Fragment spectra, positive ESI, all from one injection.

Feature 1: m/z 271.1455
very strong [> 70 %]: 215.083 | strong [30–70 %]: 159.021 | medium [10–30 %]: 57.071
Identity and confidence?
Ion C14H24O3P+, likely [M+H]+ of C14H23O3P; structure open. Likely class: Benzene and substituted derivatives. Retention 966 s.
Candidates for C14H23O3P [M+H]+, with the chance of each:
- (2,4-ditert-butylphenyl) dihydrogen phosphite, CC(C)(C)c1ccc(OP(O)O)c(C(C)(C)C)c1, p=0.19
- other, p=0.81
Peak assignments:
- m/z 57.071 C4H9+
- m/z 159.021 C6H8O3P+
- m/z 215.083 C10H16O3P+ (loss of C4H8)

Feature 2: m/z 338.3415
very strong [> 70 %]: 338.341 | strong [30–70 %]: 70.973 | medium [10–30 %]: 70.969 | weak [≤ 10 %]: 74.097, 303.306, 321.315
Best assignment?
Ion formula C22H44NO+; adduct and structure open. This scan alone may not settle the call. Retention 965 s.

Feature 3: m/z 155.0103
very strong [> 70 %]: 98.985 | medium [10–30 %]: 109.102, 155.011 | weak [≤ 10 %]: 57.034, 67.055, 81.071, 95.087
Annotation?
Ion formula C3H8O5P+; adduct and structure open. Retention 957 s.
Candidates, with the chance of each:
- Glycerol 3-phosphate, O=P(O)(O)OCC(O)CO as [M+H-H2O]+, p=0.30
- glycerol 1,2-cyclic phosphate, O=P1(O)OCC(CO)O1 as [M+H]+, p=0.04
- other, p=0.66
Peak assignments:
- m/z 57.034 C3H5O+ (loss of H3PO4)
- m/z 98.985 H4O4P+ (loss of C3H4O)
- m/z 155.011 C3H8O5P+ precursor

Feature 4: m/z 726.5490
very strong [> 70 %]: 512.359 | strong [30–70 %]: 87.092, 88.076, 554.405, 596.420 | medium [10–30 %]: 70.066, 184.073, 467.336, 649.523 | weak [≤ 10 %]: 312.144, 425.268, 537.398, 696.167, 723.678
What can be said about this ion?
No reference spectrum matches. No formula scored well. Low-mass fragments fit 88.076 C4H10NO+, 87.092 C4H11N2+. Retention 970 s.

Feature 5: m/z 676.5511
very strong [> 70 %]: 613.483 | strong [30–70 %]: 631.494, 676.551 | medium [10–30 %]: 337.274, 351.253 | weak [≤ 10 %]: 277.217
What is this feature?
Tentative composition C41H74NO6+. Retention 955 s.
Peak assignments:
- m/z 337.274 C21H37O3+
- m/z 351.253 C21H35O4+
- m/z 613.483 C39H65O5+ (loss of C2H9NO)
- m/z 631.494 C39H67O6+ (loss of C2H7N)
- m/z 676.551 C41H74NO6+ precursor

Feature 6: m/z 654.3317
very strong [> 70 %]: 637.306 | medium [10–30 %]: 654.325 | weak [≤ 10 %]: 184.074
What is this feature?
Tentative composition C37H44N5O6+. Retention 962 s.

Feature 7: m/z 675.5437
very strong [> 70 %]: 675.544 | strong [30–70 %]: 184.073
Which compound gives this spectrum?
Tentative composition C37H76N2O6P+. This scan alone may not settle the call. Retention 972 s.

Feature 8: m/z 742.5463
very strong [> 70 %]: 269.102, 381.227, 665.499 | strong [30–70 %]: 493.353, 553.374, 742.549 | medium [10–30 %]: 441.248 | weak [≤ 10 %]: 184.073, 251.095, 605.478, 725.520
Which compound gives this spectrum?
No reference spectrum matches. Ranked ion formulas (unconfirmed): C39H77NNaO10+ (94% of fragment height). Retention 958 s.

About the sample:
MS platform: Q Exactive
Preparation in this study: Mouse whole brain chloroform lipid extract diluted 3x; reverse phase LC, Q Exactive, positive electrospray, MS/MS with inclusion list at several collision energies.
Run type: standard
Material: lipid standard mix
Data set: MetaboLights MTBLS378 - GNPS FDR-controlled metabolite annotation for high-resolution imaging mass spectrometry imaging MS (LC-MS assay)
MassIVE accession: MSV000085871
